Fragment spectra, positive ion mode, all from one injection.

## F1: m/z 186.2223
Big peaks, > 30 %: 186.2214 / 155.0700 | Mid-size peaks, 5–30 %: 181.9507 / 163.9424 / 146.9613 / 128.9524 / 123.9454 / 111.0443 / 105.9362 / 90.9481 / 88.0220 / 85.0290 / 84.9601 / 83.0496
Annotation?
No confident match or formula. Eluted at 4.7 min.

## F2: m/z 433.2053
Big peaks, > 30 %: 433.2063 [C20H33O10+ precursor] / 155.0700 [C8H11O3+] | Mid-size peaks, 5–30 %: 217.1069 [C10H17O5+] / 200.2370 / 173.0831 [C8H13O4+] / 156.0756 / 127.0771 [C7H11O2+] / 111.0442 [C6H7O2+] / 83.0504 [C5H7O+] | Small peaks, ≤ 5 %: 389.1848 / 174.0857 / 164.8643 / 129.0559 / 85.0659
What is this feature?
Tentatively 1,4,7,14,17,20-hexaoxacyclohexacosane-8,13,21,26-tetrone, O=C1CCCCC(=O)OCCOCCOC(=O)CCCCC(=O)OCCOCCO1 (C20H32O10, [M+H]+). Class: Carboxylic acids and derivatives. Confidence 0.66. Eluted at 4.5 min.
Candidates for C20H32O10 [M+H]+, with the chance of each: 1,4,7,14,17,20-hexaoxacyclohexacosane-8,13,21,26-tetrone, O=C1CCCCC(=O)OCCOCCOC(=O)CCCCC(=O)OCCOCCO1, p=0.66; none of these, p=0.34

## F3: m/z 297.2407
Big peaks, > 30 %: 279.2360 / 250.9423 / 232.9290 / 186.2221 / 151.0888 / 133.0647 [C9H9O+ loss of C9H24O2] / 127.1133 [C8H15O+ loss of C10H18O2] / 123.1186 [C9H15+ loss of C9H18O3] / 123.0931 / 121.1027 [C9H13+ loss of C9H20O3] / 109.1024 [C8H13+ loss of C10H20O3] / 95.0860 [C7H11+] / 93.0711 [C7H9+] / 81.0704 [C6H9+]
Identity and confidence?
Tentative composition C18H33O3+. A better scan would help confirm this. Confidence 0.77. Eluted at 4.8 min.

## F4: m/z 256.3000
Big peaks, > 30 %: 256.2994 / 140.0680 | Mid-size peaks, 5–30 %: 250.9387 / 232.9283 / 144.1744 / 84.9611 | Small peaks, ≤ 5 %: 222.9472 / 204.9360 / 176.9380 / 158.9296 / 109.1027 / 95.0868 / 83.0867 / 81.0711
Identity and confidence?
Fragments with one fitting formula: 144.1744 C9H22N+. Eluted at 4.7 min.

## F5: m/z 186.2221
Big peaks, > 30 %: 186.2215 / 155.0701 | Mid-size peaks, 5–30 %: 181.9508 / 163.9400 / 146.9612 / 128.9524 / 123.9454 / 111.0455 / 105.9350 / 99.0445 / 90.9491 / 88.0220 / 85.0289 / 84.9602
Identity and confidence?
Tentative composition C12H28N+. May be an in-source fragment. Much of the strong signal is not assigned to this ion. Eluted at 4.7 min.

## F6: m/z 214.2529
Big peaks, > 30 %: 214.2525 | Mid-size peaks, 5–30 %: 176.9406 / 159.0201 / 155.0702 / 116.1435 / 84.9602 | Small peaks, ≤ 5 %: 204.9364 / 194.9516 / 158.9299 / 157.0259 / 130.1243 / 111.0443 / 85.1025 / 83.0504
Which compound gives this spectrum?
Tentative composition C14H32N+. The call may need more than this one scan. Eluted at 4.6 min.

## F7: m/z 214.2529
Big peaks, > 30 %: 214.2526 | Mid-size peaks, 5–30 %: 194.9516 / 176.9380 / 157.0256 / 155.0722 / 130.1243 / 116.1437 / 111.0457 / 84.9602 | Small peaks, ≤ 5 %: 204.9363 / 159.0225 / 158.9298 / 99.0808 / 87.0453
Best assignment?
Tentative composition C14H32N+. The call may need more than this one scan. Eluted at 4.7 min.

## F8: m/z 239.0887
Big peaks, > 30 %: 239.0886 [C10H16NaO5+ precursor] | Mid-size peaks, 5–30 %: 133.0879 [C6H13O3+ loss of C4H3NaO2] / 109.1028 [C8H13+ loss of C2H3NaO5] / 95.0868 [C7H11+ loss of C3H5NaO5] / 89.0610 [C4H9O2+ loss of C6H7NaO3] | Small peaks, ≤ 5 %: 221.1553 / 200.2394 / 195.1251 / 193.1243 / 137.0973 [C9H13O+ loss of CH3NaO4] / 85.1024 [C6H13+ loss of C4H3NaO5] / 84.9607 / 83.0865 [C6H11+ loss of C4H5NaO5] / 81.0711 [C6H9+ loss of C4H7NaO5]
Annotation?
Tentatively Lactone G (AA-DEG), O=C1CCCCC(=O)OCCOCCO1 (C10H16O5, [M+Na]+). This ion alone may not settle the call. Confidence 0.58. Eluted at 4.8 min.

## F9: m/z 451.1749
Big peaks, > 30 %: 451.1725 [C24H28NaO7+ precursor] | Mid-size peaks, 5–30 %: 433.2127 / 217.1088 [C10H17O5+] / 155.0724 [C8H11O3+] | Small peaks, ≤ 5 %: 379.8195 / 268.1667 / 163.1341 [C8H19O3+] / 140.0696 / 111.0448 [C6H7O2+] / 91.0244
Best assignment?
Tentative composition C24H28NaO7+. This ion alone may not settle the call. Confidence 0.86. Eluted at 4.8 min.

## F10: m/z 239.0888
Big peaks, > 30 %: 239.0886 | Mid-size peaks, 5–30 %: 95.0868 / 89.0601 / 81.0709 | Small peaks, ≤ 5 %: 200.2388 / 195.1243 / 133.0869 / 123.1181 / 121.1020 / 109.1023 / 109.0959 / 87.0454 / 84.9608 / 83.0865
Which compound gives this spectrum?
Ranked ion formulas (unconfirmed): C10H16NaO5+ (score 0.08, explains 71%). Fragments with one fitting formula: 109.1023 C8H13+, 95.0868 C7H11+, 89.0601 C4H9O2+, 87.0454 C4H7O2+, 83.0865 C6H11+, 81.0709 C6H9+. Eluted at 4.6 min.

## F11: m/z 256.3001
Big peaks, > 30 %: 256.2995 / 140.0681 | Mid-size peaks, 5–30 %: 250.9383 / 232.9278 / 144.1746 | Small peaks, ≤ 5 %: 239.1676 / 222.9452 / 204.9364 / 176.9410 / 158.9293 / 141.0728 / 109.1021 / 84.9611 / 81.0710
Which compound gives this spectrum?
The ion is C17H38N+. A better scan would help confirm this. Eluted at 4.8 min.

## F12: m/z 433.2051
Big peaks, > 30 %: 433.2065 [C20H33O10+ precursor] / 155.0701 [C8H11O3+] | Mid-size peaks, 5–30 %: 389.1867 / 217.1103 / 200.2396 / 173.0807 [C8H13O4+] / 156.0756 / 111.0441 [C6H7O2+] / 83.0502 [C5H7O+] | Small peaks, ≤ 5 %: 261.1364 / 218.1130 / 199.0973 / 129.0559 / 127.0763
What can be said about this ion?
Tentatively 1,4,7,14,17,20-hexaoxacyclohexacosane-8,13,21,26-tetrone, O=C1CCCCC(=O)OCCOCCOC(=O)CCCCC(=O)OCCOCCO1 (C20H32O10, [M+H]+). Confidence 0.66. Eluted at 4.7 min.
Candidates for C20H32O10 [M+H]+, with the chance of each: 1,4,7,14,17,20-hexaoxacyclohexacosane-8,13,21,26-tetrone, O=C1CCCCC(=O)OCCOCCOC(=O)CCCCC(=O)OCCOCCO1, p=0.66; none of these, p=0.34

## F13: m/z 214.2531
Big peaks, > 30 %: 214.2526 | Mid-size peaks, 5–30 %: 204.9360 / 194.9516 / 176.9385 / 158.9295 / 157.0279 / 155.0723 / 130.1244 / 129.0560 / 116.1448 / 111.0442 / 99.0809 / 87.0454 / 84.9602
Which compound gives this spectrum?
Tentative composition C14H32N+. The call may need more than this one scan. Eluted at 4.8 min.

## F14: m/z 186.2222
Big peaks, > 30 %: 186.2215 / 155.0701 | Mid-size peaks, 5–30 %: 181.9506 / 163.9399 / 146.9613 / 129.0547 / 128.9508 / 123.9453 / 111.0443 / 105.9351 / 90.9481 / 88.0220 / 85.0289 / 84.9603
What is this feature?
Tentative composition C12H28N+. May be an in-source fragment. Much of the strong signal is not assigned to this ion. Eluted at 4.6 min.

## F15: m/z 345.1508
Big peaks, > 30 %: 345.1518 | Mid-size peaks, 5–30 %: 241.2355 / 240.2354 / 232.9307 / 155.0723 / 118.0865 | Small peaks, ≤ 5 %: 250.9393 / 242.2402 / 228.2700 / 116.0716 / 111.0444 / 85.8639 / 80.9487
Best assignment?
Tentative composition C16H25O8+. A better scan would help confirm this. Eluted at 4.6 min.

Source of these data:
Source: Homo sapiens
Acquired on: Q Exactive
Study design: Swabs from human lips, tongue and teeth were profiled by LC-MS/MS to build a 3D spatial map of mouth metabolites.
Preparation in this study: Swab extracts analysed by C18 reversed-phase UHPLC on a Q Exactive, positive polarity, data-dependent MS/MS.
Material: mouth swab
Method: C18 RP-UHPLC, Q Exactive, positive mode
Dataset: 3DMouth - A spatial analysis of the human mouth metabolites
